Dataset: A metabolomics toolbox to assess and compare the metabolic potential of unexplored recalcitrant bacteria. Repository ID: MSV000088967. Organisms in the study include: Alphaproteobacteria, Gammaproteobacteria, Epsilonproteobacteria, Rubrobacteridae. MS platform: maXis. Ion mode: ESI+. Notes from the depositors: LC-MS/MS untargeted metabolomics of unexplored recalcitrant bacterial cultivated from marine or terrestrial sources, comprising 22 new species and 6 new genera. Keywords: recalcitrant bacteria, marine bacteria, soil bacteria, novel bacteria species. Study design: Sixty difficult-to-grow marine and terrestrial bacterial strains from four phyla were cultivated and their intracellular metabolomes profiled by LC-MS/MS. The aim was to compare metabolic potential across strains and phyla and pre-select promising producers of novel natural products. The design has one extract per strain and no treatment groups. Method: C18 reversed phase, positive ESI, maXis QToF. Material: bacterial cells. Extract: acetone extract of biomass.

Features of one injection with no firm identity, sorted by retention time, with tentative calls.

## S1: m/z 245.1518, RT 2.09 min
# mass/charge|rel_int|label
68.0492|105|C4H6N+
86.0601|238|C4H8NO+
86.0964|519|C5H12N+
113.0348|93|C4H5N2O2+
132.0655|999|C5H10NO3+
133.0691|62|
Identity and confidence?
[M+H]+ of C11H20N2O4; a weak lead is CC(C)CC(N)C(=O)N1CC(O)CC1C(=O)O or something close to it. Estimated probability 0.70.
Candidates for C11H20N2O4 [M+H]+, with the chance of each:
CC(C)CC(N)C(=O)N1CC(O)CC1C(=O)O, p=70%
isoleucyl-hydroxyproline, CCC(C)C(N)C(=O)N1CC(O)CC1C(=O)O, p=13%
something else, p=17%

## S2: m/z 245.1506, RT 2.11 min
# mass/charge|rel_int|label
68.0494|71|C4H6N+
86.0600|201|C4H8NO+
86.0963|534|C5H12N+
87.0994|30|
113.0344|139|C4H5N2O2+
132.0655|999|C5H10NO3+
133.0684|61|
245.1500|47|C11H21N2O4+ precursor
What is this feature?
[M+H]+ of C11H20N2O4; probably CC(C)CC(N)C(=O)N1CC(O)CC1C(=O)O or a near isomer. Estimated probability 0.70.
Candidates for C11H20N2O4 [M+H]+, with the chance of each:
CC(C)CC(N)C(=O)N1CC(O)CC1C(=O)O, p=70%
isoleucyl-hydroxyproline, CCC(C)C(N)C(=O)N1CC(O)CC1C(=O)O, p=13%
something else, p=17%

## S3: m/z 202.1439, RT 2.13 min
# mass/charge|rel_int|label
70.0652|165|C4H8N+
72.0807|35|
96.0809|100|C6H10N+
98.0964|252|C6H12N+
114.0917|64|C6H12NO+ (C4H8O2 lost)
116.1071|53|C6H14NO+ (C4H6O2 lost)
142.0864|999|C7H12NO2+ (C3H8O lost)
143.0894|135|
144.1021|377|C7H14NO2+ (C3H6O lost)
145.1055|41|
What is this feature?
C10H20NO3+; most likely C10H19NO3 as [M+H]+. No structure assigned. Estimated probability 0.78.
Candidates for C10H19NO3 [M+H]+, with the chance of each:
CC(=O)CC(C)NC(C(=O)O)C(C)C, p=48%
2-[2-(2-hydroxypropyl)pyrrolidin-1-yl]propanoic acid, CC(O)CC1CCCN1C(C)C(=O)O, p=6%
something else, p=46%

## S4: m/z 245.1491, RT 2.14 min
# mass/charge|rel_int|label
68.0494|98|C4H6N+
86.0600|229|C4H8NO+
86.0964|518|C5H12N+
113.0349|141|C4H5N2O2+
132.0655|999|C5H10NO3+
133.0690|62|
What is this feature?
[M+H]+ of C11H20N2O4; probably CC(C)CC(N)C(=O)N1CC(O)CC1C(=O)O or a near isomer. Likely class: Carboxylic acids and derivatives. Estimated probability 0.70.
Candidates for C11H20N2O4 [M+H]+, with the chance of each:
CC(C)CC(N)C(=O)N1CC(O)CC1C(=O)O, p=70%
isoleucyl-hydroxyproline, CCC(C)C(N)C(=O)N1CC(O)CC1C(=O)O, p=13%
something else, p=17%

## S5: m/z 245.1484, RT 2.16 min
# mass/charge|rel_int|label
68.0495|110|C4H6N+
70.0280|31|
86.0599|220|C4H8NO+
86.0964|520|C5H12N+
87.0994|30|
113.0344|192|C4H5N2O2+
132.0657|999|C5H10NO3+
133.0690|72|
245.1498|39|C11H21N2O4+ precursor
Identity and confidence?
[M+H]+ of C11H20N2O4; a weak lead is CC(C)CC(N)C(=O)N1CC(O)CC1C(=O)O or something close to it. Likely class: Carboxylic acids and derivatives. Estimated probability 0.70.
Candidates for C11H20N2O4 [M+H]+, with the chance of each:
CC(C)CC(N)C(=O)N1CC(O)CC1C(=O)O, p=70%
isoleucyl-hydroxyproline, CCC(C)C(N)C(=O)N1CC(O)CC1C(=O)O, p=13%
something else, p=17%

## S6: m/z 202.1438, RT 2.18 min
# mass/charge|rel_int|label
70.0650|50|C4H8N+
72.0807|85|C4H10N+ valine immonium
98.0965|620|C6H12N+
99.0999|44|
116.1070|123|C6H14NO+ (C4H6O2 lost)
142.0864|294|C7H12NO2+ (C3H8O lost)
143.0899|35|
144.1021|999|C7H14NO2+ (*C(C)NC(C(=O)O)C(C)C)
145.1059|86|
Annotation?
Likely CC(=O)CC(C)NC(C(=O)O)C(C)C (C10H19NO3, [M+H]+). Likely class: Carboxylic acids and derivatives. Estimated probability 0.71.
Candidates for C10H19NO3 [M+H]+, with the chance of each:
CC(=O)CC(C)NC(C(=O)O)C(C)C, p=71%
something else, p=29%

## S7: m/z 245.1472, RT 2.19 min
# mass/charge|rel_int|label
68.0491|109|C4H6N+
86.0600|284|C4H8NO+
86.0964|555|C5H12N+
87.0998|34|
96.0085|34|
113.0348|227|C4H5N2O2+
132.0656|999|C5H10NO3+
133.0691|61|
245.1497|38|C11H21N2O4+ precursor
Which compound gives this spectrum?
[M+H]+ of C11H20N2O4; a weak lead is CC(C)CC(N)C(=O)N1CC(O)CC1C(=O)O or something close to it. Estimated probability 0.70.
Candidates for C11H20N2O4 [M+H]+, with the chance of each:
CC(C)CC(N)C(=O)N1CC(O)CC1C(=O)O, p=70%
isoleucyl-hydroxyproline, CCC(C)C(N)C(=O)N1CC(O)CC1C(=O)O, p=13%
something else, p=17%

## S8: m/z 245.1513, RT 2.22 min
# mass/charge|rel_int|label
68.0494|113|C4H6N+
86.0600|225|C4H8NO+
86.0962|467|C5H12N+
96.0079|32|
113.0346|263|C4H5N2O2+
132.0655|999|C5H10NO3+
133.0695|57|
245.1485|34|C11H21N2O4+ precursor
Which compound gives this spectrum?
[M+H]+ of C11H20N2O4; a weak lead is CC(C)CC(N)C(=O)N1CC(O)CC1C(=O)O or something close to it. Likely class: Carboxylic acids and derivatives. Estimated probability 0.69.
Candidates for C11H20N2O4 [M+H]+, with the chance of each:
CC(C)CC(N)C(=O)N1CC(O)CC1C(=O)O, p=69%
isoleucyl-hydroxyproline, CCC(C)C(N)C(=O)N1CC(O)CC1C(=O)O, p=13%
something else, p=18%

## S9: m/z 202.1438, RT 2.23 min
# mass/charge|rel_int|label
72.0807|84|C4H10N+ valine immonium
98.0965|594|C6H12N+
99.0997|36|
116.1071|112|C6H14NO+ (C4H6O2 lost)
142.0865|66|C7H12NO2+ (C3H8O lost)
144.1019|999|C7H14NO2+ (*C(C)NC(C(=O)O)C(C)C)
145.1050|83|
Identity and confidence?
Likely CC(=O)CC(C)NC(C(=O)O)C(C)C (C10H19NO3, [M+H]+). Estimated probability 0.72.
Candidates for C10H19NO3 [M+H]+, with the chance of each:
CC(=O)CC(C)NC(C(=O)O)C(C)C, p=72%
something else, p=28%

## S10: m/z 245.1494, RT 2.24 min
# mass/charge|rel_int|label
68.0492|98|C4H6N+
86.0599|242|C4H8NO+
86.0963|496|C5H12N+
87.0998|37|
96.0080|37|
113.0347|316|C4H5N2O2+
132.0655|999|C5H10NO3+
133.0691|52|
245.1499|34|C11H21N2O4+ precursor
Which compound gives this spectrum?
[M+H]+ of C11H20N2O4; a weak lead is CC(C)CC(N)C(=O)N1CC(O)CC1C(=O)O or something close to it. Estimated probability 0.69.
Candidates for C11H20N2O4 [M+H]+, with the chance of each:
CC(C)CC(N)C(=O)N1CC(O)CC1C(=O)O, p=69%
isoleucyl-hydroxyproline, CCC(C)C(N)C(=O)N1CC(O)CC1C(=O)O, p=13%
something else, p=18%

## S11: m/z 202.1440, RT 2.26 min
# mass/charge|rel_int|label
72.0807|92|C4H10N+ valine immonium
98.0966|566|C6H12N+
99.0996|33|
116.1071|113|C6H14NO+ (C4H6O2 lost)
142.0865|48|C7H12NO2+ (C3H8O lost)
144.1022|999|C7H14NO2+ (*C(C)NC(C(=O)O)C(C)C)
145.1056|77|
Annotation?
Likely CC(=O)CC(C)NC(C(=O)O)C(C)C (C10H19NO3, [M+H]+). Estimated probability 0.72.
Candidates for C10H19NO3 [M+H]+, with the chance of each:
CC(=O)CC(C)NC(C(=O)O)C(C)C, p=72%
something else, p=28%

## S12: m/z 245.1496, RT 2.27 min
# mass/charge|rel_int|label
68.0493|102|C4H6N+
70.0287|48|C3H4NO+
86.0600|237|C4H8NO+
86.0963|458|C5H12N+
87.1000|39|
96.0081|60|C4H2NO2+
113.0346|419|C4H5N2O2+
132.0656|999|C5H10NO3+
133.0690|56|
245.1496|41|C11H21N2O4+ precursor
Identity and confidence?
[M+H]+ of C11H20N2O4; a weak lead is CC(C)CC(N)C(=O)N1CC(O)CC1C(=O)O or something close to it. Estimated probability 0.68.
Candidates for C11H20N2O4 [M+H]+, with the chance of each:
CC(C)CC(N)C(=O)N1CC(O)CC1C(=O)O, p=68%
isoleucyl-hydroxyproline, CCC(C)C(N)C(=O)N1CC(O)CC1C(=O)O, p=13%
something else, p=19%

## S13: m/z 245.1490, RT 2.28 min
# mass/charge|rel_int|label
68.0491|66|C4H6N+
70.0286|30|
86.0596|180|C4H8NO+
86.0961|482|C5H12N+
87.0994|32|
96.0077|37|
113.0344|423|C4H5N2O2+
132.0653|999|C5H10NO3+
133.0683|55|
245.1492|31|C11H21N2O4+ precursor
What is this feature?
[M+H]+ of C11H20N2O4; a weak lead is CC(C)CC(N)C(=O)N1CC(O)CC1C(=O)O or something close to it. Estimated probability 0.69.
Candidates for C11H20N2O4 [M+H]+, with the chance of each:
CC(C)CC(N)C(=O)N1CC(O)CC1C(=O)O, p=69%
isoleucyl-hydroxyproline, CCC(C)C(N)C(=O)N1CC(O)CC1C(=O)O, p=13%
something else, p=18%

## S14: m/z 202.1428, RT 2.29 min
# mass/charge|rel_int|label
72.0805|83|C4H10N+ valine immonium
81.0696|41|C6H9+
98.0963|614|C6H12N+
99.0999|35|
116.1070|111|C6H14NO+ (C4H6O2 lost)
142.0859|35|
144.1017|999|C7H14NO2+ (*C(C)NC(C(=O)O)C(C)C)
145.1051|84|
Annotation?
Likely CC(=O)CC(C)NC(C(=O)O)C(C)C (C10H19NO3, [M+H]+). Likely class: Carboxylic acids and derivatives. Estimated probability 0.72.
Candidates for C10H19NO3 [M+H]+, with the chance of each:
CC(=O)CC(C)NC(C(=O)O)C(C)C, p=72%
something else, p=28%

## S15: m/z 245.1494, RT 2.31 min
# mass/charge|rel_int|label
68.0492|79|C4H6N+
86.0599|169|C4H8NO+
86.0962|505|C5H12N+
113.0344|317|C4H5N2O2+
132.0654|999|C5H10NO3+
133.0689|55|
245.1497|37|C11H21N2O4+ precursor
What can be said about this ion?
[M+H]+ of C11H20N2O4; a weak lead is CC(C)CC(N)C(=O)N1CC(O)CC1C(=O)O or something close to it. Estimated probability 0.69.
Candidates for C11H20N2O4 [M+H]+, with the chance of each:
CC(C)CC(N)C(=O)N1CC(O)CC1C(=O)O, p=69%
isoleucyl-hydroxyproline, CCC(C)C(N)C(=O)N1CC(O)CC1C(=O)O, p=13%
something else, p=18%

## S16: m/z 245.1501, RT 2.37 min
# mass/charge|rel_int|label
68.0492|106|C4H6N+
86.0598|235|C4H8NO+
86.0962|499|C5H12N+
113.0345|71|C4H5N2O2+
132.0654|999|C5H10NO3+
133.0687|44|
245.1487|31|C11H21N2O4+ precursor
What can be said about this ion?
[M+H]+ of C11H20N2O4; probably CC(C)CC(N)C(=O)N1CC(O)CC1C(=O)O or a near isomer. Estimated probability 0.70.
Candidates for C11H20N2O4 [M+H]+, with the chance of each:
CC(C)CC(N)C(=O)N1CC(O)CC1C(=O)O, p=70%
isoleucyl-hydroxyproline, CCC(C)C(N)C(=O)N1CC(O)CC1C(=O)O, p=13%
something else, p=17%

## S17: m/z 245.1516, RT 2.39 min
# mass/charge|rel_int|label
68.0494|101|C4H6N+
86.0600|203|C4H8NO+
86.0963|488|C5H12N+
132.0656|999|C5H10NO3+
133.0686|64|
Best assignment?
[M+H]+ of C11H20N2O4; probably CC(C)CC(N)C(=O)N1CC(O)CC1C(=O)O or a near isomer. Estimated probability 0.70.
Candidates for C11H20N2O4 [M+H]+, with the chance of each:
CC(C)CC(N)C(=O)N1CC(O)CC1C(=O)O, p=70%
isoleucyl-hydroxyproline, CCC(C)C(N)C(=O)N1CC(O)CC1C(=O)O, p=13%
something else, p=17%

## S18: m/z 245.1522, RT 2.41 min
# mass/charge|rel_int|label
68.0496|74|C4H6N+
86.0602|177|C4H8NO+
86.0965|501|C5H12N+
132.0658|999|C5H10NO3+
133.0691|54|
245.1503|37|C11H21N2O4+ precursor
Identity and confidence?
C11H21N2O4+; most likely C11H20N2O4 as [M+H]+. No structure assigned. Estimated probability 0.88.
Candidates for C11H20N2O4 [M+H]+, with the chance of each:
CC(C)CC(N)C(=O)N1CC(O)CC1C(=O)O, p=7%
isoleucyl-hydroxyproline, CCC(C)C(N)C(=O)N1CC(O)CC1C(=O)O, p=7%
something else, p=86%

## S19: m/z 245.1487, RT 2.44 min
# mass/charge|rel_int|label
68.0495|74|C4H6N+
86.0601|206|C4H8NO+
86.0964|516|C5H12N+
87.0999|31|
132.0657|999|C5H10NO3+
133.0692|60|
245.1501|33|C11H21N2O4+ precursor
Identity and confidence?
[M+H]+ of C11H20N2O4; probably CC(C)CC(N)C(=O)N1CC(O)CC1C(=O)O or a near isomer. Estimated probability 0.70.
Candidates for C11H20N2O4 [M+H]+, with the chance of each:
CC(C)CC(N)C(=O)N1CC(O)CC1C(=O)O, p=70%
isoleucyl-hydroxyproline, CCC(C)C(N)C(=O)N1CC(O)CC1C(=O)O, p=13%
something else, p=17%

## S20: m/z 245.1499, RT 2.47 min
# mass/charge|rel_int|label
68.0495|94|C4H6N+
86.0602|228|C4H8NO+
86.0964|508|C5H12N+
87.0996|35|
132.0658|999|C5H10NO3+
133.0691|51|
245.1500|32|C11H21N2O4+ precursor
Annotation?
[M+H]+ of C11H20N2O4; probably CC(C)CC(N)C(=O)N1CC(O)CC1C(=O)O or a near isomer. Likely class: Carboxylic acids and derivatives. Estimated probability 0.70.
Candidates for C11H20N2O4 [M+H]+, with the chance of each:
CC(C)CC(N)C(=O)N1CC(O)CC1C(=O)O, p=70%
isoleucyl-hydroxyproline, CCC(C)C(N)C(=O)N1CC(O)CC1C(=O)O, p=13%
something else, p=17%

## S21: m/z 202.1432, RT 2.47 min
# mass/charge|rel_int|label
72.0809|88|C4H10N+ valine immonium
98.0967|626|C6H12N+
99.1001|45|
116.1073|127|C6H14NO+ (C4H6O2 lost)
144.1023|999|C7H14NO2+ (*C(C)NC(C(=O)O)C(C)C)
145.1057|94|
Best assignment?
Likely CC(=O)CC(C)NC(C(=O)O)C(C)C (C10H19NO3, [M+H]+). Estimated probability 0.72.
Candidates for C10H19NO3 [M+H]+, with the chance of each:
CC(=O)CC(C)NC(C(=O)O)C(C)C, p=72%
something else, p=28%

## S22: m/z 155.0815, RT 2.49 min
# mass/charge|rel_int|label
58.0647|22|C3H8N+ (C4H3NO2 lost)
70.0650|404|C4H8N+ (C3H3NO2 lost)
82.0651|128|C5H8N+ (C2H3NO2 lost)
85.0397|24|C3H5N2O+ (C4H6O lost)
98.0967|39|
99.0920|76|C5H11N2+ (C2O2 lost)
110.0970|73|
127.0869|207|C6H11N2O+ (CO lost)
155.0818|999|C7H11N2O2+ precursor
What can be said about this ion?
[M+H]+ of C7H10N2O2; probably Cyclo-prolylglycine, O=C1NCC(=O)N2CCCC12 or a near isomer. Estimated probability 0.89.
Candidates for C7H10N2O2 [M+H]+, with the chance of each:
Cyclo-prolylglycine, O=C1NCC(=O)N2CCCC12, p=89%
something else, p=11%

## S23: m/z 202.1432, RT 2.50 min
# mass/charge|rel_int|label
72.0806|82|C4H10N+ valine immonium
98.0966|659|C6H12N+
99.0998|43|
116.1071|102|C6H14NO+ (C4H6O2 lost)
144.1020|999|C7H14NO2+ (*C(C)NC(C(=O)O)C(C)C)
145.1052|82|
Identity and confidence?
Likely CC(=O)CC(C)NC(C(=O)O)C(C)C (C10H19NO3, [M+H]+). Likely class: Carboxylic acids and derivatives. Estimated probability 0.72.
Candidates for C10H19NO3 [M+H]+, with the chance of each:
CC(=O)CC(C)NC(C(=O)O)C(C)C, p=72%
something else, p=28%

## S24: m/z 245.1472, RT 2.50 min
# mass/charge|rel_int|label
68.0492|94|C4H6N+
86.0599|246|C4H8NO+
86.0963|557|C5H12N+
87.0993|31|
132.0657|999|C5H10NO3+
133.0690|49|
245.1499|33|C11H21N2O4+ precursor
What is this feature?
[M+H]+ of C11H20N2O4; probably CC(C)CC(N)C(=O)N1CC(O)CC1C(=O)O or a near isomer. Likely class: Carboxylic acids and derivatives. Estimated probability 0.70.
Candidates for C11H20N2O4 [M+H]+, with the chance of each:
CC(C)CC(N)C(=O)N1CC(O)CC1C(=O)O, p=70%
isoleucyl-hydroxyproline, CCC(C)C(N)C(=O)N1CC(O)CC1C(=O)O, p=13%
something else, p=17%

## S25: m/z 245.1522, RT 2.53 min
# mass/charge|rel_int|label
68.0496|97|C4H6N+
86.0601|224|C4H8NO+
86.0964|495|C5H12N+
132.0658|999|C5H10NO3+
133.0694|49|
245.1504|39|C11H21N2O4+ precursor
Best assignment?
C11H21N2O4+; most likely C11H20N2O4 as [M+H]+. No structure assigned. Estimated probability 0.88.
Candidates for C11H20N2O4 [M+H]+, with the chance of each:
CC(C)CC(N)C(=O)N1CC(O)CC1C(=O)O, p=7%
isoleucyl-hydroxyproline, CCC(C)C(N)C(=O)N1CC(O)CC1C(=O)O, p=7%
something else, p=86%

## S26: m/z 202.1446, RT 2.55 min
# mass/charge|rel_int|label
72.0809|89|C4H10N+ valine immonium
81.0698|33|
98.0966|658|C6H12N+
99.1000|45|
116.1072|107|C6H14NO+ (C4H6O2 lost)
144.1022|999|C7H14NO2+ (*C(C)NC(C(=O)O)C(C)C)
145.1055|96|
What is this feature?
Likely CC(=O)CC(C)NC(C(=O)O)C(C)C (C10H19NO3, [M+H]+). Estimated probability 0.72.
Candidates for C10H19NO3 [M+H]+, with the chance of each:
CC(=O)CC(C)NC(C(=O)O)C(C)C, p=72%
something else, p=28%

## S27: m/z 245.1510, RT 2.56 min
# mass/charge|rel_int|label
68.0493|87|C4H6N+
86.0600|220|C4H8NO+
86.0964|514|C5H12N+
132.0657|999|C5H10NO3+
133.0690|48|
245.1503|36|C11H21N2O4+ precursor
Best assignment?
[M+H]+ of C11H20N2O4; probably CC(C)CC(N)C(=O)N1CC(O)CC1C(=O)O or a near isomer. Estimated probability 0.70.
Candidates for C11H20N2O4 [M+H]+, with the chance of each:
CC(C)CC(N)C(=O)N1CC(O)CC1C(=O)O, p=70%
isoleucyl-hydroxyproline, CCC(C)C(N)C(=O)N1CC(O)CC1C(=O)O, p=13%
something else, p=17%

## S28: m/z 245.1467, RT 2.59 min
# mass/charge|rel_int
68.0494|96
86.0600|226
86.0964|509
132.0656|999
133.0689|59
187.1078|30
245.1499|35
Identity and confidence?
Low-mass fragments fit 86.0964 C5H12N+. No confident formula. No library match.

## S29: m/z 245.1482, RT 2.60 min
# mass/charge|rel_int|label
68.0494|98|C4H6N+
86.0599|235|C4H8NO+
86.0963|515|C5H12N+
132.0657|999|C5H10NO3+
133.0690|64|
187.1082|32|
245.1498|43|C11H21N2O4+ precursor
What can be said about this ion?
[M+H]+ of C11H20N2O4; probably CC(C)CC(N)C(=O)N1CC(O)CC1C(=O)O or a near isomer. Likely class: Carboxylic acids and derivatives. Estimated probability 0.70.
Candidates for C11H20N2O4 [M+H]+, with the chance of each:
CC(C)CC(N)C(=O)N1CC(O)CC1C(=O)O, p=70%
isoleucyl-hydroxyproline, CCC(C)C(N)C(=O)N1CC(O)CC1C(=O)O, p=13%
something else, p=17%

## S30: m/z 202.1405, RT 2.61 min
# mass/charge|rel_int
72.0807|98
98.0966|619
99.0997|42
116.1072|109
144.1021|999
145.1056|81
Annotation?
No confident formula. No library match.

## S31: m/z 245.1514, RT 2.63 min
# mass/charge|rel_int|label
68.0493|105|C4H6N+
86.0600|215|C4H8NO+
86.0965|510|C5H12N+
132.0658|999|C5H10NO3+
133.0690|64|
187.1079|30|
245.1504|31|C11H21N2O4+ precursor
Which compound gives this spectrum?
[M+H]+ of C11H20N2O4; probably CC(C)CC(N)C(=O)N1CC(O)CC1C(=O)O or a near isomer. Likely class: Carboxylic acids and derivatives. Estimated probability 0.70.
Candidates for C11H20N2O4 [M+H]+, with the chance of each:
CC(C)CC(N)C(=O)N1CC(O)CC1C(=O)O, p=70%
isoleucyl-hydroxyproline, CCC(C)C(N)C(=O)N1CC(O)CC1C(=O)O, p=13%
something else, p=17%

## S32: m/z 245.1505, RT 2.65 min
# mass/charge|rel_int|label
68.0496|100|C4H6N+
86.0602|234|C4H8NO+
86.0964|502|C5H12N+
87.0997|34|
132.0658|999|C5H10NO3+
133.0692|62|
What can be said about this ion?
[M+H]+ of C11H20N2O4; probably CC(C)CC(N)C(=O)N1CC(O)CC1C(=O)O or a near isomer. Likely class: Carboxylic acids and derivatives. Estimated probability 0.70.
Candidates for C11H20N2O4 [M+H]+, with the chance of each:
CC(C)CC(N)C(=O)N1CC(O)CC1C(=O)O, p=70%
isoleucyl-hydroxyproline, CCC(C)C(N)C(=O)N1CC(O)CC1C(=O)O, p=13%
something else, p=17%

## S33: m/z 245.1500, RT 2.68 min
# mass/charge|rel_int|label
68.0494|95|C4H6N+
86.0600|218|C4H8NO+
86.0964|497|C5H12N+
87.0998|33|
132.0657|999|C5H10NO3+
133.0688|62|
245.1502|40|C11H21N2O4+ precursor
What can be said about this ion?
[M+H]+ of C11H20N2O4; probably CC(C)CC(N)C(=O)N1CC(O)CC1C(=O)O or a near isomer. Estimated probability 0.70.
Candidates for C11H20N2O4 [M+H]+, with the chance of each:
CC(C)CC(N)C(=O)N1CC(O)CC1C(=O)O, p=70%
isoleucyl-hydroxyproline, CCC(C)C(N)C(=O)N1CC(O)CC1C(=O)O, p=13%
something else, p=17%

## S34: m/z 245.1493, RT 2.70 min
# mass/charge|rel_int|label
68.0494|64|C4H6N+
86.0601|159|C4H8NO+
86.0965|483|C5H12N+
87.0997|35|
132.0658|999|C5H10NO3+
133.0692|60|
245.1506|32|C11H21N2O4+ precursor
What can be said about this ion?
[M+H]+ of C11H20N2O4; probably CC(C)CC(N)C(=O)N1CC(O)CC1C(=O)O or a near isomer. Estimated probability 0.70.
Candidates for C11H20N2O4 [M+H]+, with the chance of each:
CC(C)CC(N)C(=O)N1CC(O)CC1C(=O)O, p=70%
isoleucyl-hydroxyproline, CCC(C)C(N)C(=O)N1CC(O)CC1C(=O)O, p=13%
something else, p=17%
